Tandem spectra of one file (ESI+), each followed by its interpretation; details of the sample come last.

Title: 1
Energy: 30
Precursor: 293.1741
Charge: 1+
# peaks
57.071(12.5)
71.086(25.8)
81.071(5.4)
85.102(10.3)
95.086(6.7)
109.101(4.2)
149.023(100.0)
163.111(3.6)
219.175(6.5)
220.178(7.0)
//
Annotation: Tentatively 2-nonoxycarbonylbenzoic acid, CCCCCCCCCOC(=O)c1ccccc1C(=O)O or a related isomer (C17H24O4, [M+H]+). Likely class: Benzene and substituted derivatives. tR 943 s.
Possible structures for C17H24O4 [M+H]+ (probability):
monoisononyl phthalate, CC(C)CCCCCCOC(=O)c1ccccc1C(=O)O: 18%
2-nonoxycarbonylbenzoic acid, CCCCCCCCCOC(=O)c1ccccc1C(=O)O: 17%
something else: 65%
Peak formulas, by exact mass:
57.071 = C4H9+
71.086 = C5H11+
81.071 = C6H9+
85.102 = C6H13+
95.086 = C7H11+
109.101 = C8H13+
149.023 = C8H5O3+
219.175 = C15H23O+ loss of C2H2O3

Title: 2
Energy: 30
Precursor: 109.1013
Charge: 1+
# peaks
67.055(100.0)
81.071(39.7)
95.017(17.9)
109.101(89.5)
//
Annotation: Ion formula probably C8H13+. Possibly formed in the source. tR 944 s.
Peak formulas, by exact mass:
67.055 = C5H7+ loss of C3H6
81.071 = C6H9+ loss of C2H4
109.101 = C8H13+ precursor

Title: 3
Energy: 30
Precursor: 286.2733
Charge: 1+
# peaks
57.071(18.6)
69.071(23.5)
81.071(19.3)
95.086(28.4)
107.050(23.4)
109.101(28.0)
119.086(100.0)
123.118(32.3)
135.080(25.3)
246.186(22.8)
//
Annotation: Ion C17H36NO2+, likely [M+NH4]+ of C17H32O2; structure open. tR 945 s.
Peak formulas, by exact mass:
57.071 = C4H9+
69.071 = C5H9+
81.071 = C6H9+
95.086 = C7H11+
109.101 = C8H13+
119.086 = C9H11+
123.118 = C9H15+

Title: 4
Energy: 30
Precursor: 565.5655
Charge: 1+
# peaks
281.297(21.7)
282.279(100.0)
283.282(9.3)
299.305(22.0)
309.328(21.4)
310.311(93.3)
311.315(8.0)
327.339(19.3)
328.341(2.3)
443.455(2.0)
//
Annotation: [M+H]+ of C36H72N2O2; probably N-[2-(hexadecanoylamino)ethyl]octadecanamide, CCCCCCCCCCCCCCCCCC(=O)NCCNC(=O)CCCCCCCCCCCCCCC or a near isomer. Likely class: Fatty Acyls. tR 945 s.
Possible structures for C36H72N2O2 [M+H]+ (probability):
N-[2-(hexadecanoylamino)ethyl]octadecanamide, CCCCCCCCCCCCCCCCCC(=O)NCCNC(=O)CCCCCCCCCCCCCCC: 73%
something else: 27%
Peak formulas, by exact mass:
281.297 = C18H37N2+
282.279 = C18H36NO+
309.328 = C20H41N2+
310.311 = C20H40NO+
327.339 = C20H43N2O+

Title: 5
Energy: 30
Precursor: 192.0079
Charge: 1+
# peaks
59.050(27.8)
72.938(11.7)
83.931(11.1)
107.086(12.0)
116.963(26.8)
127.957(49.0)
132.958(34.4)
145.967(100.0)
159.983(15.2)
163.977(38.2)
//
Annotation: Likely inorganic or metal-containing ion. tR 946 s.

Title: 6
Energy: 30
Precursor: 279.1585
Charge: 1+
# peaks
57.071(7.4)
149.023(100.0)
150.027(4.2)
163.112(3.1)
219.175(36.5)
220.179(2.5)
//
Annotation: [M+H]+ of C16H22O4; probably Dibutyl phthalate, CCCCOC(=O)c1ccccc1C(=O)OCCCC or a near isomer. Likely class: Benzene and substituted derivatives. tR 946 s.
Possible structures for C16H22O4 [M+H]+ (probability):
Dibutyl phthalate, CCCCOC(=O)c1ccccc1C(=O)OCCCC: 79%
Diisobutyl phthalate, CC(C)COC(=O)c1ccccc1C(=O)OCC(C)C: 8%
something else: 13%
Peak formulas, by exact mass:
57.071 = C4H9+
149.023 = C8H5O3+

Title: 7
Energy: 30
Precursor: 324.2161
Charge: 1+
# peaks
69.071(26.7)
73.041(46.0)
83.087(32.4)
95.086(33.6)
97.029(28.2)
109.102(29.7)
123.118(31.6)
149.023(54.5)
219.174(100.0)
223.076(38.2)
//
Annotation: Ion formula probably C18H30NO4+. tR 946 s.
Peak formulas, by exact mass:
69.071 = C5H9+
83.087 = C6H11+
95.086 = C7H11+
97.029 = C5H5O2+
109.102 = C8H13+
123.118 = C9H15+
149.023 = C8H5O3+
219.174 = C15H23O+

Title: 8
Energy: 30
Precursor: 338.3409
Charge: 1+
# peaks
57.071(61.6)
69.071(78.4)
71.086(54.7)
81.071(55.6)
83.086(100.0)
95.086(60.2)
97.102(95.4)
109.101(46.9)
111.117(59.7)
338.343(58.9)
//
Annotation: Ion C22H44NO+, likely [M+H]+ of C22H43NO; structure open. Likely class: Fatty Acyls. tR 946 s.
Peak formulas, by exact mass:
57.071 = C4H9+
69.071 = C5H9+
71.086 = C5H11+
81.071 = C6H9+
83.086 = C6H11+
95.086 = C7H11+
97.102 = C7H13+
109.101 = C8H13+
111.117 = C8H15+
338.343 = C22H44NO+ precursor

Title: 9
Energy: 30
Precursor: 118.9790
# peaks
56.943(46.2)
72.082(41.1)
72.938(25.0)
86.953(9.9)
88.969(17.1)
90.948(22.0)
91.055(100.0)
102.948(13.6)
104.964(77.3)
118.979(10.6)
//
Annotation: Likely inorganic or metal-containing ion. tR 947 s.

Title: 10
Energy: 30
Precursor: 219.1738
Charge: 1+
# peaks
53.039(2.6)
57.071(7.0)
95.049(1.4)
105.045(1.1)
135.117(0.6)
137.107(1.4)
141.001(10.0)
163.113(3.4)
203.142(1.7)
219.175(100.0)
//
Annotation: Ion formula probably C15H23O+. Possibly formed in the source. tR 947 s.
Peak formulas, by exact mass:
53.039 = C4H5+
57.071 = C4H9+
95.049 = C6H7O+
135.117 = C10H15+ loss of C5H8O
163.113 = C11H15O+ loss of C4H8
219.175 = C15H23O+ precursor

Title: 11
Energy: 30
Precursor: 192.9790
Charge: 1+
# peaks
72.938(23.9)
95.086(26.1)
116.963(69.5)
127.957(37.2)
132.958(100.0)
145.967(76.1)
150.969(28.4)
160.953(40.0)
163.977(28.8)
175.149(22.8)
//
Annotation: Likely inorganic or metal-containing ion. tR 947 s.

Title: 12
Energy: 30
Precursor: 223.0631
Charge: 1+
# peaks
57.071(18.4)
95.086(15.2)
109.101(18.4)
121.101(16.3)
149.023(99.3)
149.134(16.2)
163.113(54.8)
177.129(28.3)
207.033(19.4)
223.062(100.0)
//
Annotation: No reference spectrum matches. No confident formula. By mass alone: 95.086 C7H11+. tR 948 s.

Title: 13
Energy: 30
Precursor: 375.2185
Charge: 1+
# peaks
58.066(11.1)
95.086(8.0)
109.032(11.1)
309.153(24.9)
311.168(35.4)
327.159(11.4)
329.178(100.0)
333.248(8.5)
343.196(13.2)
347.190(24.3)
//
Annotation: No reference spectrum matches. No confident formula. Losses from the precursor: C2H4 to 347.190, C2H6O to 329.178. By mass alone: 95.086 C7H11+. tR 948 s.

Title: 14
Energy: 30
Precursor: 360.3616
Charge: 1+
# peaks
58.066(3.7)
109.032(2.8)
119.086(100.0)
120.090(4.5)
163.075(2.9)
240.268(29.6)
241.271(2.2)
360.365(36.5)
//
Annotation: Ion formula probably C25H46N+. The call may need more than this one scan. tR 949 s.
Possible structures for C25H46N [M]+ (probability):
Cetalkonium, CCCCCCCCCCCCCCCC[N+](C)(C)Cc1ccccc1: 53%
something else: 47%
Peak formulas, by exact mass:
119.086 = C9H11+
360.365 = C25H46N+ precursor

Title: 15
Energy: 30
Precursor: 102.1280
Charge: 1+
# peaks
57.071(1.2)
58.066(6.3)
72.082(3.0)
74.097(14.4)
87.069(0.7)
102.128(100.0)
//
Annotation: [M+H]+ of C6H15N, probably Triethylamine, CCN(CC)CC. Likely class: Organonitrogen compounds. tR 949 s.
Possible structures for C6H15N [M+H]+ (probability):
Triethylamine, CCN(CC)CC: 78%
something else: 22%
Peak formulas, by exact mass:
57.071 = C4H9+ loss of C2H7N
58.066 = C3H8N+ loss of C3H8
72.082 = C4H10N+ loss of C2H6
74.097 = C4H12N+ loss of C2H4
102.128 = C6H16N+ precursor

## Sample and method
Species: Homo sapiens
MS platform: Agilent 6545 QTOF
Preparation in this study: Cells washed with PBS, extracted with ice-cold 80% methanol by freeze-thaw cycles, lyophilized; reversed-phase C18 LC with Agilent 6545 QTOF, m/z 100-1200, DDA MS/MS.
Genotype: KDM2B knockdown (shKDM2B)
Strain: MDA-MB-231
Material: breast cancer cells
Extract: 80% methanol
This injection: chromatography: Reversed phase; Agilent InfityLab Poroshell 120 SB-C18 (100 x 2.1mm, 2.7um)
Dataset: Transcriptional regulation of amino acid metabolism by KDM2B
